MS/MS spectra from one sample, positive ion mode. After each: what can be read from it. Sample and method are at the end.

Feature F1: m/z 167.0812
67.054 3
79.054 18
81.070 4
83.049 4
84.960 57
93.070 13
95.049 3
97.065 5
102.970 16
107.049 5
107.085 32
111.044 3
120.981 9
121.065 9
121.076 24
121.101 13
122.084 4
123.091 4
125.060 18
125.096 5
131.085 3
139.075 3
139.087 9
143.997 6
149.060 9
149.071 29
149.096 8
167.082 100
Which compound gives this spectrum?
C8H11N2O2+; most likely C8H10N2O2 as [M+H]+. No structure assigned. tR 70 s.

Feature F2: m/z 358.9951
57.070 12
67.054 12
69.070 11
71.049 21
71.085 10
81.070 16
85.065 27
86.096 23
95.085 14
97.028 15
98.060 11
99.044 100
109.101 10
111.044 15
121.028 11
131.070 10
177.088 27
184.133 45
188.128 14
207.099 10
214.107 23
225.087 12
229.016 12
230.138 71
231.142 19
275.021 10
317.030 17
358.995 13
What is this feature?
Best ion formula, uncertain: C12H14Cl2KN2O4+. Another ion of the same compound would help confirm this. tR 71 s.
Assigned peaks: 358.995 = precursor; 225.087 = C10H13N2O4+; 131.070 = C6H11O3+; 121.028 = C7H5O2+; 111.044 = C6H7O2+; 109.101 = C8H13+; 99.044 = C5H7O2+; 98.060 = C5H8NO+; 97.028 = C5H5O2+; 95.085 = C7H11+; 86.096 = C5H12N+; 85.065 = C5H9O+; 81.070 = C6H9+; 71.085 = C5H11+; 71.049 = C4H7O+; 69.070 = C5H9+; 67.054 = C5H7+; 57.070 = C4H9+

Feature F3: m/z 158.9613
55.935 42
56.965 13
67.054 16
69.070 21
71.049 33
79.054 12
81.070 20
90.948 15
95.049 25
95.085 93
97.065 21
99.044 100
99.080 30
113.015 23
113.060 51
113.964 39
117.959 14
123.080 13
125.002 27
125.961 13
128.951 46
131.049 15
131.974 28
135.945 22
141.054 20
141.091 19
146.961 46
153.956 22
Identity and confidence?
Likely iron adduct ion: FeC3H5NO3+. tR 72 s.

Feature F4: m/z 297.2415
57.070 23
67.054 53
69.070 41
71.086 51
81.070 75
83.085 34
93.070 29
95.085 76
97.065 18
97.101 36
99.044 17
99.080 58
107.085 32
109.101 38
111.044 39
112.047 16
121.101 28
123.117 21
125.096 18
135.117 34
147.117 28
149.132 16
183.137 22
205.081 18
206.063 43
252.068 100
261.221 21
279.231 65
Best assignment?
Composition C18H33O3+; not identified further. tR 72 s.
Assigned peaks: 279.231 = C18H31O2+; 261.221 = C18H29O+; 183.137 = C11H19O2+; 149.132 = C11H17+; 147.117 = C11H15+; 135.117 = C10H15+; 125.096 = C8H13O+; 123.117 = C9H15+; 111.044 = C6H7O2+; 109.101 = C8H13+; 107.085 = C8H11+; 99.080 = C6H11O+; 99.044 = C5H7O2+; 97.101 = C7H13+; 97.065 = C6H9O+; 95.085 = C7H11+; 93.070 = C7H9+; 83.085 = C6H11+; 81.070 = C6H9+; 71.086 = C5H11+; 69.070 = C5H9+; 67.054 = C5H7+; 57.070 = C4H9+

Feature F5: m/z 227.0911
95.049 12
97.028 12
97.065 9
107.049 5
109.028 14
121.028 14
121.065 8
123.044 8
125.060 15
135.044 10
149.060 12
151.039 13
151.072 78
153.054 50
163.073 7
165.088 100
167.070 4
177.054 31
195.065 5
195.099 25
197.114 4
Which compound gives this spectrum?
C11H15O5+; most likely C11H14O5 as [M+H]+. No structure assigned. Much of the strong signal is not assigned to this ion. tR 72 s.

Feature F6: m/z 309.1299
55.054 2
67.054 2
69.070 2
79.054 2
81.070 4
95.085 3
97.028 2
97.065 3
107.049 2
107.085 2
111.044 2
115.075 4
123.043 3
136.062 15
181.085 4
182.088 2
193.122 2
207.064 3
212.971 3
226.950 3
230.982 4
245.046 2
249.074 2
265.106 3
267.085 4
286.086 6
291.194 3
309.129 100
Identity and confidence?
Best ion formula, uncertain: C14H22NaO6+. A better scan would help confirm this. tR 74 s.

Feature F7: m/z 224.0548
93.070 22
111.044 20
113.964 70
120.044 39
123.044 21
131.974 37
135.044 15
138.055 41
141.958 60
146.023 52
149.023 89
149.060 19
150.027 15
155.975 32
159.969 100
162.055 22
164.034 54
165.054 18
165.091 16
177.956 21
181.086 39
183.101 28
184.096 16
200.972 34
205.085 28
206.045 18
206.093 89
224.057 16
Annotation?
Composition C10H10NO5+; not identified further. tR 74 s.

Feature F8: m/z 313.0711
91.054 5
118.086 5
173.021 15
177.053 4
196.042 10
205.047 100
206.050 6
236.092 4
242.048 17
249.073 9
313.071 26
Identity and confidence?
Small ions: 118.086 C5H12NO2+, 91.054 C7H7+. Formula: undetermined. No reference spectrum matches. tR 75 s.

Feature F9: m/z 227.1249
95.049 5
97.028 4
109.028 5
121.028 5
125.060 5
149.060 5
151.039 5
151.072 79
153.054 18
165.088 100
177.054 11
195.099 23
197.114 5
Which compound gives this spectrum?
Mass differences fit CH4O to 195.099. Small ions: 153.054 C8H9O3+. Formula: undetermined. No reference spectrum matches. tR 77 s.

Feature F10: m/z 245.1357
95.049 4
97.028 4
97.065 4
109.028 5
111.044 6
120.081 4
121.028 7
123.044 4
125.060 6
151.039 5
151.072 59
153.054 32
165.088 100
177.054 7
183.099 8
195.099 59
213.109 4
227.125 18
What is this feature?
Best ion formula, uncertain: C8H17N6O3+. tR 77 s.
Ranked candidates for C8H16N6O3 [M+H]+: COCNc1nc(NCO)nc(NCOC)n1: 30%; COCN(COC)c1nc(N)nc(NCO)n1: 18%; not listed: 52%
Assigned peaks: 227.125 = C8H15N6O2+; 213.109 = C7H13N6O2+; 195.099 = C7H11N6O+; 183.099 = C6H11N6O+; 165.088 = C6H9N6+

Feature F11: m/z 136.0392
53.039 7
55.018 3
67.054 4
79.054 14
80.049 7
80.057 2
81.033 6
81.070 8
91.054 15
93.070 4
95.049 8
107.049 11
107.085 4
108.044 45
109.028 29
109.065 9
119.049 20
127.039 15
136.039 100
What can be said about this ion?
Composition C7H6NO2+; not identified further. tR 78 s.

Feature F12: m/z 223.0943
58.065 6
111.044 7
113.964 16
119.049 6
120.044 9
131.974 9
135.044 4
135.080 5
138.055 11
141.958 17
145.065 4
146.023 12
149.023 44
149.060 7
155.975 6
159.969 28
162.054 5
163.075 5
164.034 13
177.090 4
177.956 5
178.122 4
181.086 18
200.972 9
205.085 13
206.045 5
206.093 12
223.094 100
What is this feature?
Mass differences fit H2O to 205.085. Small ions: 111.044 C6H7O2+, 58.065 C3H8N+. Formula: undetermined. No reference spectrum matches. tR 79 s.

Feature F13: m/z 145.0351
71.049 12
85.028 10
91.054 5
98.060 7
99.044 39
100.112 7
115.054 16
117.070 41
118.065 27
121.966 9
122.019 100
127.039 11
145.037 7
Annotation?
Small ions: 99.044 C5H7O2+, 85.028 C4H5O2+, 71.049 C4H7O+. Formula: undetermined. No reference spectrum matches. tR 79 s.

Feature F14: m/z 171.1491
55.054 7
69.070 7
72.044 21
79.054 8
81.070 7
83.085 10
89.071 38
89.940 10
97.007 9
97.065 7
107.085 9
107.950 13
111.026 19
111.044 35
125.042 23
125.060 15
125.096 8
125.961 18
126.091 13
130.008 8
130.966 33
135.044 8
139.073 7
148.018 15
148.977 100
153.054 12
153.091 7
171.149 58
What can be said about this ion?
Best ion formula, uncertain: C9H19N2O+. A better scan would help confirm this. Much of the strong signal is not assigned to this ion. tR 79 s.

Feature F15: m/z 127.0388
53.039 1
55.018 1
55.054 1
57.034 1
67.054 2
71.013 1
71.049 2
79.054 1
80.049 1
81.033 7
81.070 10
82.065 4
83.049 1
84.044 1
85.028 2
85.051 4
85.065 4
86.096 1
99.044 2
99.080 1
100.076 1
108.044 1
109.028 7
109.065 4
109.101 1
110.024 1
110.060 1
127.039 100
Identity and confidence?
Composition C6H7O3+; not identified further. tR 80 s.

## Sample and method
Sample origin: Alternaria
MS platform: Q Exactive
Preparation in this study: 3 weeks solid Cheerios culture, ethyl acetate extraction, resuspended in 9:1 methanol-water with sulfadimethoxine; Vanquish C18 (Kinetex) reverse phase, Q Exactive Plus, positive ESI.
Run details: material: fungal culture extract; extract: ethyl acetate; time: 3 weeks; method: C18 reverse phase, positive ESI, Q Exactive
Study: Chemical and Genetic Fungal Diversity
